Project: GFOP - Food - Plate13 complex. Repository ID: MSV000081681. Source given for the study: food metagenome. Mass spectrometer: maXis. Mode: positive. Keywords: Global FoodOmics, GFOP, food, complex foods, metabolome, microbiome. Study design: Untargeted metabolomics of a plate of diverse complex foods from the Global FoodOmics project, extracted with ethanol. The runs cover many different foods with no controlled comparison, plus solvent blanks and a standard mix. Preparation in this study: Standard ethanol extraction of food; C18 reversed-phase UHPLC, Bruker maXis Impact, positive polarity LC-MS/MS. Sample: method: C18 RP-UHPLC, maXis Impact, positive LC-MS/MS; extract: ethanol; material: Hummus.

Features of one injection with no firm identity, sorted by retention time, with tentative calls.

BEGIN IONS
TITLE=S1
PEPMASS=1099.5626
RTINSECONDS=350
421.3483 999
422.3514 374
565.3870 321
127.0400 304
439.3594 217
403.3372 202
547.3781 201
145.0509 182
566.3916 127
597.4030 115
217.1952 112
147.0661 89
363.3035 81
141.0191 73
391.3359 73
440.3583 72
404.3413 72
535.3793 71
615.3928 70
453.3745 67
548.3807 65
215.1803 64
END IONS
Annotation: Low-mass fragments fit 127.0400 C6H7O3+. No formula scored well. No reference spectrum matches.

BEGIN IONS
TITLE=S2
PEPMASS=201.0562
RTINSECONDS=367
115.0554 999 C9H7+ (C3H2O3 lost)
143.0506 378 C10H7O+ (C2H2O2 lost)
201.0547 211 C12H9O3+ (precursor)
116.0591 130
171.0422 104
144.0554 46
173.0596 46
89.0408 40
END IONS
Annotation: Best ion formula, uncertain: C12H9O3+. The call may need more than this one scan.
Possible structures for C12H10O4 [M+H-H2O]+ (probability): Piperic Acid, O=C(O)C=CC=Cc1ccc2c(c1)OCO2 (0.30) | none of these (0.70)

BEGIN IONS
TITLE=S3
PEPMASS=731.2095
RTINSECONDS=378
377.1001 999
135.0448 801 C8H7O2+
233.0655 502 C7H14NaO7+
242.0707 421 C16H11NaO+•
299.0759 394 C11H16NaO8+
215.0480 368 C14H8NaO+
173.0609 323 C11H9O2+
307.0491 322
224.0587 307
457.0813 260 C22H17O11+
374.0912 258
308.0804 220
378.1049 205
383.0979 155
313.0749 151 C8H18NaO11+
187.0757 141 C12H11O2+
395.1101 134
206.0426 133
331.0864 128
168.0454 127
161.0607 125 C10H9O2+
267.0558 119
END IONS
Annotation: Best ion formula, uncertain: C40H36NaO12+.

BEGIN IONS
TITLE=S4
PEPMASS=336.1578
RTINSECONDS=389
336.1578 999 C19H23NNaO3+ (precursor)
133.0654 173 C9H9O+
145.1046 54
END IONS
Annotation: Tentatively O=C(C=CCCC=Cc1ccc2c(c1)OCO2)N1CCCCC1 (C19H23NO3, [M+Na]+). Likely class: Benzodioxoles. This ion alone may not settle the call.

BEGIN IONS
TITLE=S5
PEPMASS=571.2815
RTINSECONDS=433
486.1931 999 C29H28NO6+ (C5H11N lost)
373.1079 385 C23H17O5+ (C11H22N2O lost)
112.0766 332 C6H10NO+
487.1970 316
338.1391 311 C20H20NO4+
310.1435 294 C16H22O6+•
201.0558 271 C12H9O3+
192.1021 266 C11H14NO2+
458.1971 254 C28H28NO5+ (C6H11NO lost)
336.1628 233 C21H22NO3+
401.1028 170 C24H17O6+ (C10H22N2 lost)
166.0873 162 C9H12NO2+
345.1156 158 C22H17O4+
225.0550 154 C14H9O3+
374.1144 137
135.0442 101 C8H7O2+
251.0706 90 C16H11O3+
255.0645 89
488.2026 82
459.1970 76
140.1091 76
223.0755 69 C15H11O2+
END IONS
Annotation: [M+H]+ of C34H38N2O6; a weak lead is O=C(C=CC1C(C(=O)N2CCCCC2)C(C=Cc2ccc3c(c2)OCO3)C1c1ccc2c(c1)OCO2)N1CCCCC1 or something close to it. Likely class: Benzodioxoles.
Possible structures for C34H38N2O6 [M+H]+ (probability): O=C(C1C=CC(c2ccc3c(c2)OCO3)C(C=Cc2ccc3c(c2)OCO3)C1C(=O)N1CCCCC1)N1CCCCC1 (0.14) | O=C(C1C=CC(c2ccc3c(c2)OCO3)C(C(=O)N2CCCCC2)C1C=Cc1ccc2c(c1)OCO2)N1CCCCC1 (0.05) | O=C(C=CC1C(C(=O)N2CCCCC2)C(C=Cc2ccc3c(c2)OCO3)C1c1ccc2c(c1)OCO2)N1CCCCC1 (0.03) | O=C(C=CC1C(C(=O)N2CCCCC2)C=CC(c2ccc3c(c2)OCO3)C1c1ccc2c(c1)OCO2)N1CCCCC1 (0.03) | none of these (0.75)

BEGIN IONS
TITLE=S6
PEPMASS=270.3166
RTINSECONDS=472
270.3154 999 C18H40N+ (precursor)
85.1017 149 C6H13+ (C12H27N lost)
149.0153 41
END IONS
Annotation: Ion formula C18H40N+; adduct and structure open. Likely class: Organonitrogen compounds. This scan alone may not settle the call.

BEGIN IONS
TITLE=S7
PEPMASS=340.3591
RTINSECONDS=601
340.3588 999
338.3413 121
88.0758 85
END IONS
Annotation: Ion formula C22H46NO+; adduct and structure open. This scan alone may not settle the call.
